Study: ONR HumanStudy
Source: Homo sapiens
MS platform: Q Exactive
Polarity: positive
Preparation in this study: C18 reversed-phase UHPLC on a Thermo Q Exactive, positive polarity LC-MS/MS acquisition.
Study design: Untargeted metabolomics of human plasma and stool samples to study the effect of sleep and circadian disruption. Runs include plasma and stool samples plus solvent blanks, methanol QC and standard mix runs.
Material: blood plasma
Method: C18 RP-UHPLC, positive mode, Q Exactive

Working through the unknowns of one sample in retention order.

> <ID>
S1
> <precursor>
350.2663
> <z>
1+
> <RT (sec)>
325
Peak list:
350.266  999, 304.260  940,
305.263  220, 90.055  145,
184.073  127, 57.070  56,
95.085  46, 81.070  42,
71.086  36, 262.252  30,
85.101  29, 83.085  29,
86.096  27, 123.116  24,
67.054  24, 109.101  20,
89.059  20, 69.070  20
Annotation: Likely formula C19H37NO3 ([M+Na]+, ion C19H37NNaO3+). This ion alone may not settle the call. Estimated probability 0.74.
Assigned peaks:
- 57.070 C4H9+
- 81.070 C6H9+
- 90.055 C3H8NO2+
- 95.085 C7H11+
- 304.260 C18H35NNaO+ (CH2O2 lost)
- 350.266 C19H37NNaO3+ (precursor)

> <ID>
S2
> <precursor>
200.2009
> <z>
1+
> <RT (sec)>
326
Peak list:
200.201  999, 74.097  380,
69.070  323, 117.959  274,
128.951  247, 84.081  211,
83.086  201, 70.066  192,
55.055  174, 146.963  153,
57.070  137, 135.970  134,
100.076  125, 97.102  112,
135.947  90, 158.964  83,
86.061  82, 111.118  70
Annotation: Likely formula C12H25NO ([M+H]+, ion C12H26NO+). Estimated probability 0.87.
Assigned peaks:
- 55.055 C4H7+ (C8H19NO lost)
- 57.070 C4H9+ (C8H17NO lost)
- 69.070 C5H9+ (C7H17NO lost)
- 70.066 C4H8N+ (C8H18O lost)
- 74.097 C4H12N+ (C8H14O lost)
- 83.086 C6H11+ (C6H15NO lost)
- 84.081 C5H10N+ (C7H16O lost)
- 86.061 C4H8NO+ (C8H18 lost)
- 97.102 C7H13+ (C5H13NO lost)
- 100.076 C5H10NO+ (C7H16 lost)
- 200.201 C12H26NO+ (precursor)

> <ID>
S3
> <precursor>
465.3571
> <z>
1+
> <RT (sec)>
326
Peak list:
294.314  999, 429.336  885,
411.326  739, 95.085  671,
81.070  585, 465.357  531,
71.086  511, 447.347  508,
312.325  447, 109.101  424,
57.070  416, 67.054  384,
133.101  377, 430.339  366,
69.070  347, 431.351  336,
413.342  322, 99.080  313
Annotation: The ion is C28H49O5+. Estimated probability 0.97.
Assigned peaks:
- 57.070 C4H9+
- 67.054 C5H7+
- 69.070 C5H9+
- 71.086 C5H11+
- 81.070 C6H9+
- 95.085 C7H11+
- 99.080 C6H11O+
- 109.101 C8H13+
- 133.101 C10H13+
- 411.326 C28H43O2+ (3 H2O lost)
- 429.336 C28H45O3+ (2 H2O lost)
- 447.347 C28H47O4+ (H2O lost)
- 465.357 C28H49O5+ (precursor)

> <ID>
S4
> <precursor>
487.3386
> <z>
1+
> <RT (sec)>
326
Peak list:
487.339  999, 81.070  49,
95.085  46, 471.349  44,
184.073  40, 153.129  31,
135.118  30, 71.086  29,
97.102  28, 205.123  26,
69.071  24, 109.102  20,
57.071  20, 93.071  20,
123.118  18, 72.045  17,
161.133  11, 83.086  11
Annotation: By mass alone: 161.133 C12H17+, 123.118 C9H15+, 97.102 C7H13+, 95.085 C7H11+, 93.071 C7H9+, 83.086 C6H11+, 81.070 C6H9+, 72.045 C3H6NO+, 71.086 C5H11+, 69.071 C5H9+, 57.071 C4H9+.

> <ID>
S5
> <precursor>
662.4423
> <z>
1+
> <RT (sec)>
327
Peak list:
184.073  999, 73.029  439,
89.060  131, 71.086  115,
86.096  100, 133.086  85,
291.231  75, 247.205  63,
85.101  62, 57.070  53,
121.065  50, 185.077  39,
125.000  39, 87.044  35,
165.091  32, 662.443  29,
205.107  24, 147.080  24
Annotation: By mass alone: 89.060 C4H9O2+, 86.096 C5H12N+, 85.101 C6H13+, 73.029 C3H5O2+, 71.086 C5H11+, 57.070 C4H9+. Candidate ion formulas, none certain: C41H60NO6+ (score 0.12, explains 93%).

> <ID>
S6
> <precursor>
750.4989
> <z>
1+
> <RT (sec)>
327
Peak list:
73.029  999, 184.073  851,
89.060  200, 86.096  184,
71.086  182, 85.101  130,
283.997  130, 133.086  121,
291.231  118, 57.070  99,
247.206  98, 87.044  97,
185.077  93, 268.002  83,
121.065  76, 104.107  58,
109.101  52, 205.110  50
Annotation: By mass alone: 109.101 C8H13+, 104.107 C5H14NO+, 89.060 C4H9O2+, 87.044 C4H7O2+, 86.096 C5H12N+, 85.101 C6H13+, 73.029 C3H5O2+, 71.086 C5H11+, 57.070 C4H9+.

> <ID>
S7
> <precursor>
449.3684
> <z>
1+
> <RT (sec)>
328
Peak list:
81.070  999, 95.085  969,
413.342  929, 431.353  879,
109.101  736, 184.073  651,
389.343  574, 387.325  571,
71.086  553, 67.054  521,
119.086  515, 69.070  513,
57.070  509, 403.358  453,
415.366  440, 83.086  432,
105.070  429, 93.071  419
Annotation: By mass alone: 119.086 C9H11+, 109.101 C8H13+, 105.070 C8H9+, 95.085 C7H11+, 93.071 C7H9+, 83.086 C6H11+, 81.070 C6H9+, 71.086 C5H11+, 69.070 C5H9+, 67.054 C5H7+, 57.070 C4H9+.

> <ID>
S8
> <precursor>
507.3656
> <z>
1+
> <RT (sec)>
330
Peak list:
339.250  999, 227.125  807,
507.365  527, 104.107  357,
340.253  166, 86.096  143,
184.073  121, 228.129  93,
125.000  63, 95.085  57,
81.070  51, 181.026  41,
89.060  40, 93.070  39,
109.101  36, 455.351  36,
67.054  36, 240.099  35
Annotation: By mass alone: 104.107 C5H14NO+, 95.085 C7H11+, 86.096 C5H12N+, 81.070 C6H9+.

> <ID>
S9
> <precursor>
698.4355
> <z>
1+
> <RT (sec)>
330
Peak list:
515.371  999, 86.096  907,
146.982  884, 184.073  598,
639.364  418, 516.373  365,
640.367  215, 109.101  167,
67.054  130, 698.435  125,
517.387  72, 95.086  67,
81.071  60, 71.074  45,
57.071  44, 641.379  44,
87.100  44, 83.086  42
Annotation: Tentative composition C35H66NNaO9P+.
Assigned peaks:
- 57.071 C4H9+
- 67.054 C5H7+
- 81.071 C6H9+
- 83.086 C6H11+
- 86.096 C5H12N+
- 95.086 C7H11+
- 109.101 C8H13+
- 146.982 C2H5NaO4P+
- 639.364 C32H57NaO9P+ (C3H9N lost)
- 641.379 C32H59NaO9P+ (C3H7N lost)
- 698.435 C35H66NNaO9P+ (precursor)

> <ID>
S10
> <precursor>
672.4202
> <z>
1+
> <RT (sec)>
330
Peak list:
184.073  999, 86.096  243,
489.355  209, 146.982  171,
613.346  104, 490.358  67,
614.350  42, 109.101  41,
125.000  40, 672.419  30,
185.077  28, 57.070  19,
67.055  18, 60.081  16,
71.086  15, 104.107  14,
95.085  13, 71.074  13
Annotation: Tentative composition C33H64NNaO9P+. Likely class: Glycerophospholipids. Estimated probability 0.63.
Assigned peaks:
- 86.096 C5H12N+
- 109.101 C8H13+
- 146.982 C2H5NaO4P+
- 613.346 C30H55NaO9P+ (C3H9N lost)
- 672.419 C33H64NNaO9P+ (precursor)

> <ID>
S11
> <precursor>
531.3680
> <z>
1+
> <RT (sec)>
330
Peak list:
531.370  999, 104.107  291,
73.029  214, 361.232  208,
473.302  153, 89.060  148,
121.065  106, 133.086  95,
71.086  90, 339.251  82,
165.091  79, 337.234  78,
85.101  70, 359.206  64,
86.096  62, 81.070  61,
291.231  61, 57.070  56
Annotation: By mass alone: 104.107 C5H14NO+, 89.060 C4H9O2+, 86.096 C5H12N+, 85.101 C6H13+, 81.070 C6H9+, 73.029 C3H5O2+, 71.086 C5H11+, 57.070 C4H9+.

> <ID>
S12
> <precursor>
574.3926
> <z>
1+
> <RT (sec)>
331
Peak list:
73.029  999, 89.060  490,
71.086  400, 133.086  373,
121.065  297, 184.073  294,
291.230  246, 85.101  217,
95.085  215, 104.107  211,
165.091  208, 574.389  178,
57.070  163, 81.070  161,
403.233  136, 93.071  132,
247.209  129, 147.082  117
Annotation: Tentative composition C30H56NO9+. Estimated probability 0.88.
Assigned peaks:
- 57.070 C4H9+
- 71.086 C5H11+
- 73.029 C3H5O2+
- 81.070 C6H9+
- 85.101 C6H13+
- 89.060 C4H9O2+
- 93.071 C7H9+
- 95.085 C7H11+
- 121.065 C8H9O+
- 133.086 C6H13O3+
- 165.091 C10H13O2+
- 184.073 C9H12O4+•
- 291.230 C19H31O2+
- 403.233 C20H35O8+ (C10H21NO lost)
- 574.389 C30H56NO9+ (precursor)

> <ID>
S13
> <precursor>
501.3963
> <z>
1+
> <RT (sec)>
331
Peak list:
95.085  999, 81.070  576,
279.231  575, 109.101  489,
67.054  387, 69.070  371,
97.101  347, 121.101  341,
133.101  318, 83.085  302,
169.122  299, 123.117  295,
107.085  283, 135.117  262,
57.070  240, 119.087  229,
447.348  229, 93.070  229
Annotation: Tentative composition C32H53O4+. This scan alone may not settle the call. Estimated probability 0.85.
Assigned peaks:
- 57.070 C4H9+
- 67.054 C5H7+
- 69.070 C5H9+
- 81.070 C6H9+
- 83.085 C6H11+
- 93.070 C7H9+
- 95.085 C7H11+
- 97.101 C7H13+
- 107.085 C8H11+
- 109.101 C8H13+
- 121.101 C9H13+
- 123.117 C9H15+
- 133.101 C10H13+
- 135.117 C10H15+
- 169.122 C10H17O2+
- 279.231 C18H31O2+
- 447.348 C28H47O4+ (C4H6 lost)

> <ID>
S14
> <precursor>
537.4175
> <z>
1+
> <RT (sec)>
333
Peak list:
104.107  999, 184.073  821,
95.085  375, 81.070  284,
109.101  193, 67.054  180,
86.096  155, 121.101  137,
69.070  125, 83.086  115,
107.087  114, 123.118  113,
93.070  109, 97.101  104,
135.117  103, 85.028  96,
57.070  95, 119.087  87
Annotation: By mass alone: 135.117 C10H15+, 121.101 C9H13+, 109.101 C8H13+, 104.107 C5H14NO+, 97.101 C7H13+, 95.085 C7H11+, 93.070 C7H9+, 86.096 C5H12N+, 85.028 C4H5O2+, 83.086 C6H11+, 81.070 C6H9+, 69.070 C5H9+, 67.054 C5H7+, 57.070 C4H9+.

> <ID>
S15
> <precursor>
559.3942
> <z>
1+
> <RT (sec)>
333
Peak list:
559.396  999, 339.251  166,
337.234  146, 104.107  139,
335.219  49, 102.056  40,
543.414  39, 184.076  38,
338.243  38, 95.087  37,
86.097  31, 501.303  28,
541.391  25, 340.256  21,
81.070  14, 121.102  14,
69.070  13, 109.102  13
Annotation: By mass alone: 109.102 C8H13+, 104.107 C5H14NO+, 86.097 C5H12N+, 81.070 C6H9+, 69.070 C5H9+. Candidate ion formulas, none certain: C29H55N2O8+ (score 0.16, explains 63%).

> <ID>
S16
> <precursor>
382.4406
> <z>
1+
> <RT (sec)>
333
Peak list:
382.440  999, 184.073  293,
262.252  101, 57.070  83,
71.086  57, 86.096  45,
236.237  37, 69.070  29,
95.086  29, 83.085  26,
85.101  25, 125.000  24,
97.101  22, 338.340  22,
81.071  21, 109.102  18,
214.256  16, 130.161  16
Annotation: By mass alone: 97.101 C7H13+, 95.086 C7H11+, 86.096 C5H12N+, 85.101 C6H13+, 83.085 C6H11+, 81.071 C6H9+, 71.086 C5H11+, 69.070 C5H9+, 57.070 C4H9+.

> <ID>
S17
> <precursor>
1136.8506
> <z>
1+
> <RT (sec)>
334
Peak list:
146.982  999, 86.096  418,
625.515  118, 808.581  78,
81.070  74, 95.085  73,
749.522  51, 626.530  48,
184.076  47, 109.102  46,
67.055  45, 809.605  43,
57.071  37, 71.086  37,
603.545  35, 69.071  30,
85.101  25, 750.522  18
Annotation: By mass alone: 95.085 C7H11+, 86.096 C5H12N+, 81.070 C6H9+.

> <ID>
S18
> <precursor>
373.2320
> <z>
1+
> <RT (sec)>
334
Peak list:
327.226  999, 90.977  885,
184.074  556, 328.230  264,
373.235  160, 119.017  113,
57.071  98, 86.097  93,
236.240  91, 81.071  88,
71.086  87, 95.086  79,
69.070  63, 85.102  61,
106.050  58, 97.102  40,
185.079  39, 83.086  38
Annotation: Precursor loses CH2O2 to 327.226. By mass alone: 106.050 C3H8NO3+, 95.086 C7H11+, 86.097 C5H12N+, 85.102 C6H13+, 81.071 C6H9+, 71.086 C5H11+, 69.070 C5H9+, 57.071 C4H9+.

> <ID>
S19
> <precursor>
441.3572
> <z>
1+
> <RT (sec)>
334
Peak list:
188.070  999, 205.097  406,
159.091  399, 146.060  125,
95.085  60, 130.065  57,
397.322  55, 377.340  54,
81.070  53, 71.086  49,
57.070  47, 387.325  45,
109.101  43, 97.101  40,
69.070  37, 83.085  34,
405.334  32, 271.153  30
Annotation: The ion is C26H49O5+. This scan alone may not settle the call. Much of the strong signal is not assigned to this ion.

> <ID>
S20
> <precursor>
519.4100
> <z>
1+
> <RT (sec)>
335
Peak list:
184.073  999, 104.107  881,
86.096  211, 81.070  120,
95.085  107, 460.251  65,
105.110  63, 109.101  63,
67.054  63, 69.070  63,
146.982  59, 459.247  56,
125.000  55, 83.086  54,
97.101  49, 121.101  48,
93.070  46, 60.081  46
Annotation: By mass alone: 109.101 C8H13+, 104.107 C5H14NO+, 95.085 C7H11+, 86.096 C5H12N+, 83.086 C6H11+, 81.070 C6H9+, 69.070 C5H9+, 67.054 C5H7+.

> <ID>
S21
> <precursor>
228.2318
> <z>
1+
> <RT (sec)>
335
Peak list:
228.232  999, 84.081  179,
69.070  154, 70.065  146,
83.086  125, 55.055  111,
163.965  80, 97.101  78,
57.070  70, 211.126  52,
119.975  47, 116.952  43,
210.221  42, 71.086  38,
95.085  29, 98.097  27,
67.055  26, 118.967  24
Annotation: Likely formula C14H29NO ([M+H]+, ion C14H30NO+). Estimated probability 0.89.
Assigned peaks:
- 55.055 C4H7+ (C10H23NO lost)
- 57.070 C4H9+ (C10H21NO lost)
- 67.055 C5H7+ (C9H23NO lost)
- 69.070 C5H9+ (C9H21NO lost)
- 70.065 C4H8N+ (C10H22O lost)
- 71.086 C5H11+ (C9H19NO lost)
- 83.086 C6H11+ (C8H19NO lost)
- 84.081 C5H10N+ (C9H20O lost)
- 95.085 C7H11+ (C7H19NO lost)
- 97.101 C7H13+ (C7H17NO lost)
- 98.097 C6H12N+ (C8H18O lost)
- 210.221 C14H28N+ (H2O lost)
- 228.232 C14H30NO+ (precursor)

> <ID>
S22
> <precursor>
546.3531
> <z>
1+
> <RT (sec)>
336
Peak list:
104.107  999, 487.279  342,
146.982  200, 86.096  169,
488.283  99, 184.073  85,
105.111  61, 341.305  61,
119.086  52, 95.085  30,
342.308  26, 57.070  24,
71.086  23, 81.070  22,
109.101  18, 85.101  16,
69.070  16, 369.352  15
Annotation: Likely formula C26H54NO7P ([M+Na]+, ion C26H54NNaO7P+). Estimated probability 0.97.
Assigned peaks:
- 86.096 C5H12N+
- 104.107 C5H14NO+
- 119.086 C9H11+
- 146.982 C2H5NaO4P+
- 341.305 C21H41O3+
- 487.279 C23H45NaO7P+ (C3H9N lost)

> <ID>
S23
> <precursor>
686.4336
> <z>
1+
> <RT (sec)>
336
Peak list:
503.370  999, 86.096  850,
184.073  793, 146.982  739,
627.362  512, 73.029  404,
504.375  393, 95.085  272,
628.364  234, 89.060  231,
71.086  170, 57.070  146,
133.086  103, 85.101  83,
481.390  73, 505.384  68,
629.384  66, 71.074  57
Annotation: Likely the lipid PC 26:1;O (C34H66NO9P, [M+Na]+). This scan alone may not settle the call. Estimated probability 0.75.
Assigned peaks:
- 57.070 C4H9+
- 71.086 C5H11+
- 73.029 C3H5O2+
- 85.101 C6H13+
- 86.096 C5H12N+
- 95.085 C7H11+
- 146.982 C2H5NaO4P+
- 481.390 C29H53O5+
- 505.384 C29H54NaO5+ (C5H12NO4P lost)
- 627.362 C31H57NaO9P+ (C3H9N lost)

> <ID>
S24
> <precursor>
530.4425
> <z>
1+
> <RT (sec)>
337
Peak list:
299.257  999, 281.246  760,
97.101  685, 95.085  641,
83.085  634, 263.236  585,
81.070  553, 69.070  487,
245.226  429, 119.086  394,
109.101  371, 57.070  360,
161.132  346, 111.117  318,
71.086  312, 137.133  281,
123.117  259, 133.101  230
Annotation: Candidate ion formulas, none certain: C30H60NO6+ (score 0.78, explains 96%). Under C30H60NO6+: fragment formulas: 299.257 C18H35O3+, 281.246 C18H33O2+, 263.236 C18H31O+, 245.226 C18H29+, 161.132 C12H17+, 137.133 C10H17+, 133.101 C10H13+, 123.117 C9H15+, 119.086 C9H11+, 111.117 C8H15+, 109.101 C8H13+, 97.101 C7H13+, 95.085 C7H11+, 83.085 C6H11+, 81.070 C6H9+, 71.086 C5H11+, 69.070 C5H9+, 57.070 C4H9+.

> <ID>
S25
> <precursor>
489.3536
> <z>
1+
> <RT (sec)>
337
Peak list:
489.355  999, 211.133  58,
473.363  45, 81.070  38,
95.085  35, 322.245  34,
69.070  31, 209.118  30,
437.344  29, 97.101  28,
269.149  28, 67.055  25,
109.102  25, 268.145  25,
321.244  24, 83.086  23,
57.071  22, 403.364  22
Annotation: Tentative composition C28H50NaO5+. This ion alone may not settle the call. Estimated probability 0.57.
Assigned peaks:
- 57.071 C4H9+
- 67.055 C5H7+
- 69.070 C5H9+
- 81.070 C6H9+
- 83.086 C6H11+
- 95.085 C7H11+
- 97.101 C7H13+
- 209.118 C12H17O3+
- 211.133 C12H19O3+
- 321.244 C20H33O3+ (C8H17NaO2 lost)
- 489.355 C28H50NaO5+ (precursor)
